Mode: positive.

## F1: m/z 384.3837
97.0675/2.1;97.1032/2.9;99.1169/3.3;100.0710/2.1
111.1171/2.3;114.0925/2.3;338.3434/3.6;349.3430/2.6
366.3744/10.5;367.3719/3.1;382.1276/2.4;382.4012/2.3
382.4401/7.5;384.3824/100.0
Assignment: Best ion formula, uncertain: C24H50NO2+. Eluted at 9.0 min.

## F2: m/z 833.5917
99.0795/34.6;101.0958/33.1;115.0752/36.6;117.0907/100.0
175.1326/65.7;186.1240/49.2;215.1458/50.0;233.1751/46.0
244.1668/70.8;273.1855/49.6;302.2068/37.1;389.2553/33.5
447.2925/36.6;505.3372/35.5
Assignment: Fragments with one fitting formula: 115.0752 C6H11O2+. Eluted at 8.9 min.

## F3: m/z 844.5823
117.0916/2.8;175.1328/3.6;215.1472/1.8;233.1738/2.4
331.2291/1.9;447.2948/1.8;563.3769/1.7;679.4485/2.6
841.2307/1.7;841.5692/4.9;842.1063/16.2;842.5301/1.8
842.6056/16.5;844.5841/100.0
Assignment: Fragments with one fitting formula: 117.0916 C6H13O2+. Eluted at 8.9 min.

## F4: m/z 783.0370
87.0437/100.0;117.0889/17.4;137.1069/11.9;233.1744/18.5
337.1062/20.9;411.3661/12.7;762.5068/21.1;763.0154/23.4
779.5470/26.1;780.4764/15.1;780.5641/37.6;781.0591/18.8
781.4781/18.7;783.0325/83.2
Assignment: Fragments with one fitting formula: 137.1069 C8H13N2+, 87.0437 C4H7O2+. Eluted at 8.9 min.

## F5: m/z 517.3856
161.0757/4.0;177.1490/3.2 [C9H21O3+];181.0498/3.4 [C9H9O4+];195.1337/3.9
213.1431/4.4;233.1149/58.3 [C12H18NaO3+];234.1155/10.2;235.1312/26.1
236.1301/4.5;261.1349/3.1;353.0559/4.3;368.7542/3.5
515.3616/24.6;517.3862/100.0 [C30H54NaO5+ precursor]
Assignment: Ion C30H54NaO5+, likely [M+Na]+ of C30H54O5; structure open. A better scan would help confirm this. Estimated probability 0.82. Eluted at 8.8 min.

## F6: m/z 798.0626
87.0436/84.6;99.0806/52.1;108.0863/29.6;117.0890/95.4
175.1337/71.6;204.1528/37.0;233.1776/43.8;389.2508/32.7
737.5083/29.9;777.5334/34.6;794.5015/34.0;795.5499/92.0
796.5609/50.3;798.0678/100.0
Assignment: Fragments with one fitting formula: 99.0806 C6H11O+, 87.0436 C4H7O2+. Eluted at 8.9 min.

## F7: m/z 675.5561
121.0997/4.3;135.1178/4.1;149.1321/3.5;195.1353/6.0
283.2619/26.1 [C18H35O2+];284.2652/12.1;337.1039/12.8;339.2699/6.4
357.2773/100.0 [C24H37O2+];358.2820/29.6;359.2871/4.7;365.1353/23.4
375.2856/6.0;673.4683/5.3
Assignment: Best ion formula, uncertain: C42H75O6+. Estimated probability 0.68. Eluted at 8.9 min.
Possible structures for C42H74O6 [M+H]+ (probability): CCCCCCC(O)CCCCCCCCCCC(=O)OC1CCC2(C)C(CCC3C2CC(O)C2(C)C(C(C)CCC(=O)O)CCC32)C1 (in silico) (0.07); CCCCCCC(O)CCCCCCCCCCC(=O)OC1CCC2(C)C(C1)CC(O)C1C2CCC2(C)C(C(C)CCC(=O)O)CCC12 (in silico) (0.04); not listed (0.89)

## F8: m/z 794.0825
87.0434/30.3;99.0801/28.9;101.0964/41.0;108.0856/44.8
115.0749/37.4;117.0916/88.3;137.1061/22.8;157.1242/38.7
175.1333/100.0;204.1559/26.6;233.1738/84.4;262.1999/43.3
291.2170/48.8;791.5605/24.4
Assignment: Fragments with one fitting formula: 137.1061 C8H13N2+, 117.0916 C6H13O2+, 101.0964 C6H13O+, 87.0434 C4H7O2+. Eluted at 8.8 min.

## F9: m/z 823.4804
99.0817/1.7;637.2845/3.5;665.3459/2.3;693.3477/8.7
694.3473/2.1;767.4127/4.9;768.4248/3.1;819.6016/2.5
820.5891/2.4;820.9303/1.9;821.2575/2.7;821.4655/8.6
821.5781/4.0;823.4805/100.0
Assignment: Best ion formula, uncertain: C42H72NaO14+. Eluted at 8.7 min.

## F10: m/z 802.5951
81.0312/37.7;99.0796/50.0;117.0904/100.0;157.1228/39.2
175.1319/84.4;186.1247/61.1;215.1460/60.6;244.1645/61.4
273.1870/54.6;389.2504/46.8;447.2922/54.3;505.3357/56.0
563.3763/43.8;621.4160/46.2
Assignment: Fragments with one fitting formula: 157.1228 C9H17O2+. Eluted at 8.8 min.

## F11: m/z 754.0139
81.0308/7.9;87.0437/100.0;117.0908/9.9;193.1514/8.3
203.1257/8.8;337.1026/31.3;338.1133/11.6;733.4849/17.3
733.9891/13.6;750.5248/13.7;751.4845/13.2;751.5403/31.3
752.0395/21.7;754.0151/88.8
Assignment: Fragments with one fitting formula: 117.0908 C6H13O2+, 87.0437 C4H7O2+. Eluted at 8.8 min.

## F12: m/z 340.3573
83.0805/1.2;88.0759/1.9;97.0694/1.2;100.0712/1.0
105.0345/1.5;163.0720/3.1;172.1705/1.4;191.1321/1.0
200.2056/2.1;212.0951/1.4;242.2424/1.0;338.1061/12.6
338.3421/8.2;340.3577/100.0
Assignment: Best ion formula, uncertain: C22H46NO+. Eluted at 8.9 min.

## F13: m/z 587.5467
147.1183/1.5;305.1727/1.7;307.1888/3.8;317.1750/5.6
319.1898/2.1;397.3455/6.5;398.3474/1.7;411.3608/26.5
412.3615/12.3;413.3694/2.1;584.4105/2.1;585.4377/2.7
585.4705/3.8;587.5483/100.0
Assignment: Best ion formula, uncertain: C36H72N2NaO2+. This ion alone may not settle the call. Eluted at 9.0 min.

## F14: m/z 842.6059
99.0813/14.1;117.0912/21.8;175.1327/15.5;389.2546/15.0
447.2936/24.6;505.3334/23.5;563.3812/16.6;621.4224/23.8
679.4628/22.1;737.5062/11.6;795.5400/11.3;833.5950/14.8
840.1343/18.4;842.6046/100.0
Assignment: Fragments with one fitting formula: 117.0912 C6H13O2+. Eluted at 8.9 min.

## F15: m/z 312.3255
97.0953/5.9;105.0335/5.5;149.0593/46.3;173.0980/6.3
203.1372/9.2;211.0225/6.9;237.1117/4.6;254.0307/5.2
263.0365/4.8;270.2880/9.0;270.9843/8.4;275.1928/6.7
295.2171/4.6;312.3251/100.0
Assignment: Best ion formula, uncertain: C20H42NO+. A better scan would help confirm this. Eluted at 8.8 min.

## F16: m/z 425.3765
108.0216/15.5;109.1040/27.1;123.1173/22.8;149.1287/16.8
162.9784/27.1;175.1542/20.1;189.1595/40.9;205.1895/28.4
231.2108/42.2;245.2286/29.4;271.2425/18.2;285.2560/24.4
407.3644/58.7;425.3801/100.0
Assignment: Precursor loses H2O to 407.3644. Fragments with one fitting formula: 123.1173 C9H15+. Eluted at 9.0 min.

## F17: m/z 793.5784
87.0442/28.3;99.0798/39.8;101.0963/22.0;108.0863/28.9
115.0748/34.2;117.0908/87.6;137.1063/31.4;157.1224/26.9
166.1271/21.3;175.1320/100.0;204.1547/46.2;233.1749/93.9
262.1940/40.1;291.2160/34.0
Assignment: Fragments with one fitting formula: 157.1224 C9H17O2+, 137.1063 C8H13N2+, 117.0908 C6H13O2+, 101.0963 C6H13O+, 87.0442 C4H7O2+. Eluted at 8.8 min.

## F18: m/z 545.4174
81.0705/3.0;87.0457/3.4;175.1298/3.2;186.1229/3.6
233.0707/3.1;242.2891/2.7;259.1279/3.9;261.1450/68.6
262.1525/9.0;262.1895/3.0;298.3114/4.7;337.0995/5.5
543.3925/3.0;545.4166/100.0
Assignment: Best ion formula, uncertain: C34H57O5+. A better scan would help confirm this. Eluted at 8.9 min.

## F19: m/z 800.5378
87.0443/35.0 [C4H7O2+];99.0801/45.1 [C6H11O+];115.0754/34.8 [C6H11O2+];117.0914/100.0 [C6H13O2+]
175.1333/53.2 [C9H19O3+];186.1236/37.6;215.1455/39.5;233.1758/30.2 [C15H23NO+•]
244.1655/51.1;273.1830/38.7 [C18H25O2+];447.2959/40.7;621.4164/32.4 [C35H60NO6P+•]
737.5020/33.7;800.5390/73.8 [C43H79NO10P+ precursor]
Assignment: Best ion formula, uncertain: C43H79NO10P+. A better scan would help confirm this. Estimated probability 0.70. Eluted at 8.8 min.

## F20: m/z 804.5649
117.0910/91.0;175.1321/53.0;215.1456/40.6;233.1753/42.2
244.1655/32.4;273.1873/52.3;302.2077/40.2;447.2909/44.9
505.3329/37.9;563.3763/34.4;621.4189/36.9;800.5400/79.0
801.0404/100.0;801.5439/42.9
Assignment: Fragments with one fitting formula: 117.0910 C6H13O2+. Eluted at 8.8 min.

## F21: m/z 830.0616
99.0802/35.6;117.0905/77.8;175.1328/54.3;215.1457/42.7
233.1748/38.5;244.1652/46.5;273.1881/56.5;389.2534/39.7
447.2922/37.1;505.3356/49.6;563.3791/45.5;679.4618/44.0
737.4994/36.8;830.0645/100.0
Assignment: No confident match or formula. Eluted at 9.0 min.

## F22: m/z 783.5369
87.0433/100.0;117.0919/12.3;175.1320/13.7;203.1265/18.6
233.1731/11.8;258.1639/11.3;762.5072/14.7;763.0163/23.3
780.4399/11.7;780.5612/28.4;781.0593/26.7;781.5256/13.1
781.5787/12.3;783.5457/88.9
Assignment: Fragments with one fitting formula: 87.0433 C4H7O2+. Eluted at 8.9 min.

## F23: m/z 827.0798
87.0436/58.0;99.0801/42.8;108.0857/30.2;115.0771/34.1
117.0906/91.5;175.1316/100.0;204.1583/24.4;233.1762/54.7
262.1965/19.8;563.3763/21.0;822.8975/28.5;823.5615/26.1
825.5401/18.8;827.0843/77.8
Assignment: Fragments with one fitting formula: 87.0436 C4H7O2+. Eluted at 9.0 min.

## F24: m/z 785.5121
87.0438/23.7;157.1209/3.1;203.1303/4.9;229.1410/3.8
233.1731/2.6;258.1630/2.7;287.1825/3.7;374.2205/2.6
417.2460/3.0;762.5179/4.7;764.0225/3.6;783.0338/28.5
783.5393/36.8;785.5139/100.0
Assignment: Fragments with one fitting formula: 87.0438 C4H7O2+. Eluted at 8.9 min.

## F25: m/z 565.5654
281.2937/15.4 [C18H37N2+];282.2795/92.2 [C18H36NO+];283.2805/16.4;299.3065/21.8 [C18H39N2O+]
309.3259/14.3 [C20H41N2+];310.3101/80.6 [C20H40NO+];311.3128/17.6;312.3194/4.2
327.3364/14.9 [C20H43N2O+];328.3413/3.9;447.2941/4.7;562.4086/5.7
563.4233/6.0;565.5653/100.0 [C36H73N2O2+ precursor]
Assignment: Likely N-[2-(hexadecanoylamino)ethyl]octadecanamide, CCCCCCCCCCCCCCCCCC(=O)NCCNC(=O)CCCCCCCCCCCCCCC or a close isomer (C36H72N2O2, [M+H]+). Estimated probability 0.71. Eluted at 9.0 min.
Possible structures for C36H72N2O2 [M+H]+ (probability): N-[2-(hexadecanoylamino)ethyl]octadecanamide, CCCCCCCCCCCCCCCCCC(=O)NCCNC(=O)CCCCCCCCCCCCCCC (0.71); not listed (0.29)

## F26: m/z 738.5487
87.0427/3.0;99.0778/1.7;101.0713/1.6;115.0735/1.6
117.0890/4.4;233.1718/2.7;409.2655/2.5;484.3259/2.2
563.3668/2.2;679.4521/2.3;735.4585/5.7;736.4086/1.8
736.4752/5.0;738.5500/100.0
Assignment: Best ion formula, uncertain: C40H77NNaO9+. This ion alone may not settle the call. Eluted at 8.8 min.

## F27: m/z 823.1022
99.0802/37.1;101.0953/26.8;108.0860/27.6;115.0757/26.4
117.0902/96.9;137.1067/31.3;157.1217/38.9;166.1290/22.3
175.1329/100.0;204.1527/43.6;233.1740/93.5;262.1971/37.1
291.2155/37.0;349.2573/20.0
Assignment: Fragments with one fitting formula: 137.1067 C8H13N2+, 115.0757 C6H11O2+. Eluted at 9.0 min.

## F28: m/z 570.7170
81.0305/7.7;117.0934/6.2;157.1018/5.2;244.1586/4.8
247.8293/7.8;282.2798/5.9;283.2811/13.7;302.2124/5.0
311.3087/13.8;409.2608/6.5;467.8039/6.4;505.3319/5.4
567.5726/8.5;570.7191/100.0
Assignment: Unassigned. Eluted at 9.0 min.

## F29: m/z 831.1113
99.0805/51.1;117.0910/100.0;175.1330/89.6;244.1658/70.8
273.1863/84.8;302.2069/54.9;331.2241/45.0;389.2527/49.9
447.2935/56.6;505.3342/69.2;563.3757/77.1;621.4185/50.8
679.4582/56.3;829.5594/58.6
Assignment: Fragments with one fitting formula: 117.0910 C6H13O2+, 99.0805 C6H11O+. Eluted at 9.0 min.

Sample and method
Source: Homo sapiens
Acquired on: maXis
Study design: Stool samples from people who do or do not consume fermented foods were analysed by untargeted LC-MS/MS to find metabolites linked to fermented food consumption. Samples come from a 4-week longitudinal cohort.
Sample: material: feces
Study: Danone fermentation study
